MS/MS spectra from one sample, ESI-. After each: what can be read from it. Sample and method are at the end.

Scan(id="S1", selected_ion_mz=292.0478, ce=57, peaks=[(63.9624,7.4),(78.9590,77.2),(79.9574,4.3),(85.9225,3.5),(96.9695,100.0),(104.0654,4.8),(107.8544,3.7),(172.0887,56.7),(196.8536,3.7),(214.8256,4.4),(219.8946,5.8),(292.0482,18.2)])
Likely inorganic or metal-containing ion. Confidence 0.80. RT = 512 s

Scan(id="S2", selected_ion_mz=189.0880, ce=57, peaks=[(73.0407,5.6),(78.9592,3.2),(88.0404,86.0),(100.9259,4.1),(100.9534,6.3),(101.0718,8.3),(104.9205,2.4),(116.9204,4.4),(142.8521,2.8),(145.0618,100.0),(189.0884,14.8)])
Tentatively H-thr-ala-oh, CC(NC(=O)C(N)C(C)O)C(=O)O or a related isomer (C7H14N2O4, [M-H]-). Class: Carboxylic acids and derivatives. Confidence 0.57. RT = 508 s.
Structure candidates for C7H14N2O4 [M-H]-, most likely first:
H-thr-ala-oh, CC(NC(=O)C(N)C(C)O)C(=O)O 0.57
other 0.43
Assigned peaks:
73.0407 C2H5N2O-
88.0404 C3H6NO2-
101.0718 C4H9N2O- (loss of C3H4O3)
145.0618 C5H9N2O3- (loss of C2H4O)
189.0884 C7H13N2O4- precursor

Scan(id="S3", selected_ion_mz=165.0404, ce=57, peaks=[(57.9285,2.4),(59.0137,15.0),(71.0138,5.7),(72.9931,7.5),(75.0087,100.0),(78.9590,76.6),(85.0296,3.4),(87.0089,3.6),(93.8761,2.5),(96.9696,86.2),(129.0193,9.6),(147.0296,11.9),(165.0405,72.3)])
Composition C5H9O6-; not identified further. This scan alone may not settle the call. RT = 508 s

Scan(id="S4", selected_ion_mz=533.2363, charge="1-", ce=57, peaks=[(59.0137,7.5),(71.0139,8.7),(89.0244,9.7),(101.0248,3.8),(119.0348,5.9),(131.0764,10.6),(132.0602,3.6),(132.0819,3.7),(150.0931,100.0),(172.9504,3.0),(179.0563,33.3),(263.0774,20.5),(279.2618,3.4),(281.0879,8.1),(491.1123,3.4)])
Unassigned. RT = 516 s

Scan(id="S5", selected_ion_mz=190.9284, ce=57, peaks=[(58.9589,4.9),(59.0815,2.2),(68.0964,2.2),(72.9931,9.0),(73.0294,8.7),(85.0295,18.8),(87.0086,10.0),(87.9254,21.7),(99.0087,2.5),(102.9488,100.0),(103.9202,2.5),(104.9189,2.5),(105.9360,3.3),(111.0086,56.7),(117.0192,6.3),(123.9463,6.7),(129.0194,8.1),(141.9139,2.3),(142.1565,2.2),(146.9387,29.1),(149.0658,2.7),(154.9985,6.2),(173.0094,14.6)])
Likely inorganic or metal-containing ion. Confidence 0.80. RT = 510 s

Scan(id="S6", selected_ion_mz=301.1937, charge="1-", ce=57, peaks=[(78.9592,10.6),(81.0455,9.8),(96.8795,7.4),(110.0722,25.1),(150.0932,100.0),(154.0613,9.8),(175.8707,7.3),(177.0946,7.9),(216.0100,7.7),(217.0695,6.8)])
The ion at 150.0932 would be the monomer if this is a proton-bound dimer. RT = 514 s

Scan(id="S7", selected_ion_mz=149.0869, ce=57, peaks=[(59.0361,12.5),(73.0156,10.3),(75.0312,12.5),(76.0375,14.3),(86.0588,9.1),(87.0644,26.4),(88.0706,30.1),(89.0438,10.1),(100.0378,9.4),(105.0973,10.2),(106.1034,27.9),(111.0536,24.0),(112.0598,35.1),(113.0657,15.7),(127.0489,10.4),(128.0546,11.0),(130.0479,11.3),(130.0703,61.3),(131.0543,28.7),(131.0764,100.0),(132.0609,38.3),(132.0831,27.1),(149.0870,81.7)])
Neutral losses: NH3 to 132.0609, H2O to 131.0764, CO2 to 105.0973. RT = 513 s

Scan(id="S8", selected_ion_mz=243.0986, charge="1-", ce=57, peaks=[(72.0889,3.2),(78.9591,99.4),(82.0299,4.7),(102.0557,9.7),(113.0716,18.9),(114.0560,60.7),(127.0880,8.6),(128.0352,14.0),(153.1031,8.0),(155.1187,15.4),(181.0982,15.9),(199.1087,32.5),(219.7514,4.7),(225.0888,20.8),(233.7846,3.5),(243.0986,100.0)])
Composition C10H15N2O5-; not identified further. Confidence 1.00. RT = 508 s.
Assigned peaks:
82.0299 C4H4NO-
102.0557 C4H8NO2-
113.0716 C5H9N2O-
114.0560 C5H8NO2-
127.0880 C6H11N2O-
128.0352 C5H6NO3-
153.1031 C8H13N2O- (loss of C2H2O4)
155.1187 C8H15N2O- (loss of C2O4)
181.0982 C9H13N2O2- (loss of CH2O3)
199.1087 C9H15N2O3- (loss of CO2)
225.0888 C10H13N2O4- (loss of H2O)
243.0986 C10H15N2O5- precursor

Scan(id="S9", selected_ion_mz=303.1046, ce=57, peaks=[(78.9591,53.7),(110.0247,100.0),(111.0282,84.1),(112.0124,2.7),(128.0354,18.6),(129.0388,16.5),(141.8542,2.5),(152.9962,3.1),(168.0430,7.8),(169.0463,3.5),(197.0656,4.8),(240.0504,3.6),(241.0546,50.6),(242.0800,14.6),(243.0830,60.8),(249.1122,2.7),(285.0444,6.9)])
Composition C9H21NO8P-; not identified further. The selected precursor is its M+1 isotope peak. RT = 517 s

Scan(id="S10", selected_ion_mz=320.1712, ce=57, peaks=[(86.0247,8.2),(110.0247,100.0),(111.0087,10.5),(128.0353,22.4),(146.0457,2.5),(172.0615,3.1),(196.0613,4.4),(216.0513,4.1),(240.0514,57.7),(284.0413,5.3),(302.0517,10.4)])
Unknown. The spectrum may be mixed. RT = 519 s

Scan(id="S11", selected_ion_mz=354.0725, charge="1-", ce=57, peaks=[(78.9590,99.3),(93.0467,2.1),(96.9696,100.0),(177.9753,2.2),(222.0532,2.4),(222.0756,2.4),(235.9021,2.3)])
Likely inorganic or metal-containing ion. Confidence 0.65. RT = 516 s

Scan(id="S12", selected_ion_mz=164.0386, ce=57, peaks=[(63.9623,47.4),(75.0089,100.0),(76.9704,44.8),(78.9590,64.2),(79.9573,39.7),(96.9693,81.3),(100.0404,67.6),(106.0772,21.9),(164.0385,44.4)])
Unassigned. RT = 511 s

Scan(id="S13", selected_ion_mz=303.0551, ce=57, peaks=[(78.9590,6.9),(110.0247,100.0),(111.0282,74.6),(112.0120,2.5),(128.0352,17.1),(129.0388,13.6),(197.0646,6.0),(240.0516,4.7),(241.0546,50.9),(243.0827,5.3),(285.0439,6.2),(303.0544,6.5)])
Composition C11H12NO9-; not identified further. The selected precursor is its M+1 isotope peak. RT = 518 s

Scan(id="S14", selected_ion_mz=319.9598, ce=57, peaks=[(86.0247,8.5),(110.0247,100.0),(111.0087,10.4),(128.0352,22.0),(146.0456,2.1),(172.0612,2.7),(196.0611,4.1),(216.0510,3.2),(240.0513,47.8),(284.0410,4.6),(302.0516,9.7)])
No annotation. The spectrum may be mixed. RT = 519 s

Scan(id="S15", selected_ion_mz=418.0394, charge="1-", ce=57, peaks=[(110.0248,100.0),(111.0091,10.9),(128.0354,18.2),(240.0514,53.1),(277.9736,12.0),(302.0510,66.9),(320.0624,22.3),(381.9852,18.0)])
Neutral losses: H3PO4 to 320.0624. RT = 518 s

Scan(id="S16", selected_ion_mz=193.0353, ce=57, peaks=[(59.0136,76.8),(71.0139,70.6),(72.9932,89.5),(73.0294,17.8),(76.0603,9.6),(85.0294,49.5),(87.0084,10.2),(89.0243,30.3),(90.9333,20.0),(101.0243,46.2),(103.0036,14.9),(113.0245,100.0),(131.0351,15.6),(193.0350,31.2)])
Tentatively 2,3,4,5-tetrahydroxy-6-oxohexanoic acid, O=CC(O)C(O)C(O)C(O)C(=O)O or a related isomer (C6H10O7, [M-H]-). Confidence 0.55. RT = 512 s.
Structure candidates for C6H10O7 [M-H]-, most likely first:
2,3,4,5-tetrahydroxy-6-oxohexanoic acid, O=CC(O)C(O)C(O)C(O)C(=O)O 0.55
Glucuronic acid, O=C(O)C1OC(O)C(O)C(O)C1O 0.15
2,3,4-trihydroxy-3-(hydroxymethyl)-5-oxopentanoic acid, O=CC(O)C(O)(CO)C(O)C(=O)O 0.04
other 0.26
Assigned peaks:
59.0136 C2H3O2-
71.0139 C3H3O2-
72.9932 C2HO3-
73.0294 C3H5O2-
85.0294 C4H5O2-
87.0084 C3H3O3-
89.0243 C3H5O3-
101.0243 C4H5O3- (loss of C2H4O4)
103.0036 C3H3O4- (loss of C3H6O3)
113.0245 C5H5O3- (loss of CH4O4)
131.0351 C5H7O4- (loss of CH2O3)
193.0350 C6H9O7- precursor

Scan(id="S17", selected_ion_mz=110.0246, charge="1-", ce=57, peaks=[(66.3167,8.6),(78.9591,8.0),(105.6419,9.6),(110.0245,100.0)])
Composition C5H4NO2-; not identified further. Possibly formed in the source. RT = 518 s

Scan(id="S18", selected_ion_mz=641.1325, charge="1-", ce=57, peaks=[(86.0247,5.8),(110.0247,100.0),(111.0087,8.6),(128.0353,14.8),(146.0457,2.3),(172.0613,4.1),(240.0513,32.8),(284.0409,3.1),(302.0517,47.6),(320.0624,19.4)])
Tentative composition C22H29N2O20-. Class: Carboxylic acids and derivatives. Confidence 0.76. RT = 518 s.
Structure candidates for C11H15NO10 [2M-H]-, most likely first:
O=C(O)CCC(NC(=O)CC(O)(CC(=O)O)C(=O)O)C(=O)O 0.30
O=C(O)CCC(NC(=O)C(O)(CC(=O)O)CC(=O)O)C(=O)O 0.07
other 0.63
Assigned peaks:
86.0247 C3H4NO2-
110.0247 C5H4NO2-
111.0087 C5H3O3-
128.0353 C5H6NO3-
172.0613 C7H10NO4-
240.0513 C10H10NO6-
302.0517 C11H12NO9-
320.0624 C11H14NO10-

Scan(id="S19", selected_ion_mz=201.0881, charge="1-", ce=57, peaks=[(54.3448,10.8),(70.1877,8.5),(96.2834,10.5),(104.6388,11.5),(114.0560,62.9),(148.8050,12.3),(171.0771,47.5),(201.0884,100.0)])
C8H13N2O4-; most likely C8H14N2O4 as [M-H]-. No structure assigned. Confidence 0.91. RT = 513 s.
Structure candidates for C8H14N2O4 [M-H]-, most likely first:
Ser-Pro, NC(CO)C(=O)N1CCCC1C(=O)O 0.18
other 0.82
Assigned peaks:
114.0560 C5H8NO2- (loss of C3H5NO2)
171.0771 C7H11N2O3- (loss of CH2O)
201.0884 C8H13N2O4- precursor

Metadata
Organism: Homo sapiens
MS platform: Thermo Q Exactive HF hybrid Orbitrap
Run details: time: 4 days; material: A549 cells; strain: A549; treatment: mock infection (DMEM only); genotype: Human
Title: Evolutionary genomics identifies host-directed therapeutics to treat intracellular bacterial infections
